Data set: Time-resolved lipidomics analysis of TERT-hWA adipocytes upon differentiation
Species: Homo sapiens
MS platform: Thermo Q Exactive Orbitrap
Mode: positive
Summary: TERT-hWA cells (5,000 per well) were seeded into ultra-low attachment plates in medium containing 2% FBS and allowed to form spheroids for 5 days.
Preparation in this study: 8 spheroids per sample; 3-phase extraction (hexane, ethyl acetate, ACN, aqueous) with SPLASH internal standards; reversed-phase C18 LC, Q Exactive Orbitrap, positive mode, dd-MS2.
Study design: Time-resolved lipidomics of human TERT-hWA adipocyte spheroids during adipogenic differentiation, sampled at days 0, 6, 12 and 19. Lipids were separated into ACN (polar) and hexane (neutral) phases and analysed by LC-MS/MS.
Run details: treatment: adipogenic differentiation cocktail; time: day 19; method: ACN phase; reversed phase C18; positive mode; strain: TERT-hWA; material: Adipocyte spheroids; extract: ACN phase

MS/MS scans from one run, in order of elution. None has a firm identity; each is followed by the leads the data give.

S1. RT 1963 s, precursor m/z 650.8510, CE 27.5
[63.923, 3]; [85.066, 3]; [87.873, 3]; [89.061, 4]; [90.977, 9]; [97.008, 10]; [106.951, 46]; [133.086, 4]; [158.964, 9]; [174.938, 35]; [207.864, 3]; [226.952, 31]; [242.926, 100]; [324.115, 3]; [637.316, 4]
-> Likely inorganic or metal-containing ion.

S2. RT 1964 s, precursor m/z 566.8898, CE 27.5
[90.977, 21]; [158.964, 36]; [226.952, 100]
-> Likely inorganic or metal-containing ion.

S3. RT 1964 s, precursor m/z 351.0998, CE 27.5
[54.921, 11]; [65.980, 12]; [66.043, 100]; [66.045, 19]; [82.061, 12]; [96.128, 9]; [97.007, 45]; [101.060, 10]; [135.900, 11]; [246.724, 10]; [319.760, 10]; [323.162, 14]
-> The ion is C19H20KO4+. Another ion of the same compound would help confirm this. Much of the strong signal is not assigned to this ion.

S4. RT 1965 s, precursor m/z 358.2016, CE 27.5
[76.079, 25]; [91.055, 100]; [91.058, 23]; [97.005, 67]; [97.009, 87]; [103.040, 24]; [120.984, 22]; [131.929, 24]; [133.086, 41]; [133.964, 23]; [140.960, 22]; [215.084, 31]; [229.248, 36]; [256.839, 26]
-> Best ion formula, uncertain: C21H28NO4+. This scan alone may not settle the call. Much of the strong signal is not assigned to this ion.

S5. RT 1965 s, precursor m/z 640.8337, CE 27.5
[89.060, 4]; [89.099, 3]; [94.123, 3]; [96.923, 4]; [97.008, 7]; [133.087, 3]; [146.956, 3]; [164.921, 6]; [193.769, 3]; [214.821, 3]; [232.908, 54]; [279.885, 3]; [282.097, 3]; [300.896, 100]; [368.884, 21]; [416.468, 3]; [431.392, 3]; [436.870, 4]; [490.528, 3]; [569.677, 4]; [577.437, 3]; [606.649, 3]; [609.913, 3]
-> Likely inorganic or metal-containing ion.

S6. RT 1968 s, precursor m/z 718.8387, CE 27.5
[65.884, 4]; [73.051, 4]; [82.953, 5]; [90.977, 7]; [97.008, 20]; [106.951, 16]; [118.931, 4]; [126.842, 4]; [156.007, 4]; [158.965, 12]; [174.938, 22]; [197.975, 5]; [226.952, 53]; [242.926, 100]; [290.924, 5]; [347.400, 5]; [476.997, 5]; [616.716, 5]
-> Reads as salt cluster ion (C10H10O20Na10K+).

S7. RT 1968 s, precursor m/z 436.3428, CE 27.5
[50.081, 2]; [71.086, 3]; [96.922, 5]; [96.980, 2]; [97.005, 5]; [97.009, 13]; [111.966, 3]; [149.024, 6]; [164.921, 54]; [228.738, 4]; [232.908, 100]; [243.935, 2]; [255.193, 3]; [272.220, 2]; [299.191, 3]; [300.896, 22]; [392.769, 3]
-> Best ion formula, uncertain: C26H46NO4+. The call may need more than this one scan. Much of the strong signal is not assigned to this ion.

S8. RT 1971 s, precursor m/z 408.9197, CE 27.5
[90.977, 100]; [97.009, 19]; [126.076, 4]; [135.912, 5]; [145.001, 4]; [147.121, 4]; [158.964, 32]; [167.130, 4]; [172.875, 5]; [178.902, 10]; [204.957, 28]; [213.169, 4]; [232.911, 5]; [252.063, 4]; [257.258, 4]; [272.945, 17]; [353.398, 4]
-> Likely inorganic or metal-containing ion.

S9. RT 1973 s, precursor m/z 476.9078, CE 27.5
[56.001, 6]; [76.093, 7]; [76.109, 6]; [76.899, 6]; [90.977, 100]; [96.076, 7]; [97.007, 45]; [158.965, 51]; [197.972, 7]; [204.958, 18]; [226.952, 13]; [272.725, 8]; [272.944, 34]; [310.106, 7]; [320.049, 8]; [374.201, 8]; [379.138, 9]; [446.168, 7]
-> Likely inorganic or metal-containing ion.

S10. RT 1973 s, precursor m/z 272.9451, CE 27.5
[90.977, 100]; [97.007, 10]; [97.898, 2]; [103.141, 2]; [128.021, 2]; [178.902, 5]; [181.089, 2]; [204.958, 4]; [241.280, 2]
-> Likely inorganic or metal-containing ion. The spectrum may be mixed.

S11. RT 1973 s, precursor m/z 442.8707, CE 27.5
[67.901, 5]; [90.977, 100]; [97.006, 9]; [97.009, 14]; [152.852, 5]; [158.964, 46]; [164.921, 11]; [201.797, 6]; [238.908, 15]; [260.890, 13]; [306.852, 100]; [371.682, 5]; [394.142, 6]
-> Likely inorganic or metal-containing ion.

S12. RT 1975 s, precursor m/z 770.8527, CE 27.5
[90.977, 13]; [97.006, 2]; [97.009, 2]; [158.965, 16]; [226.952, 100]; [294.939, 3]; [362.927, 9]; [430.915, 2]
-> Reads as salt cluster ion (C11H11O22Na12+). This scan alone may not settle the call.

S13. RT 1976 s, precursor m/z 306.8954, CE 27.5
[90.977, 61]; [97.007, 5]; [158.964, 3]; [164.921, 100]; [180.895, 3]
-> Likely inorganic or metal-containing ion.

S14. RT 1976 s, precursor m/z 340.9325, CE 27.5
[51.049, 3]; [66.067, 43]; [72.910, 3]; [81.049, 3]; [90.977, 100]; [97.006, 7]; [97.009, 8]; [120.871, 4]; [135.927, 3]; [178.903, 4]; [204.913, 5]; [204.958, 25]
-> Likely inorganic or metal-containing ion. This scan alone may not settle the call.

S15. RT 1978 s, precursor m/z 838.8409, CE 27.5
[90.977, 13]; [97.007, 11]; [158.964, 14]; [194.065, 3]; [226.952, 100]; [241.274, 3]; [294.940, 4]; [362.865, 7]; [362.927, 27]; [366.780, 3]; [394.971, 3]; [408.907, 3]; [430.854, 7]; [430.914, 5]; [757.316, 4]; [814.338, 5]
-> Reads as salt cluster ion (C12H12O24Na13+). This scan alone may not settle the call.

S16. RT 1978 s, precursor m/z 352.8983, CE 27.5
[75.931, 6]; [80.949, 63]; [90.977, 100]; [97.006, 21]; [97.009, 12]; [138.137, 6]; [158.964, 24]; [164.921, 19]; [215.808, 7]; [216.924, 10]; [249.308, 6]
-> Likely inorganic or metal-containing ion.
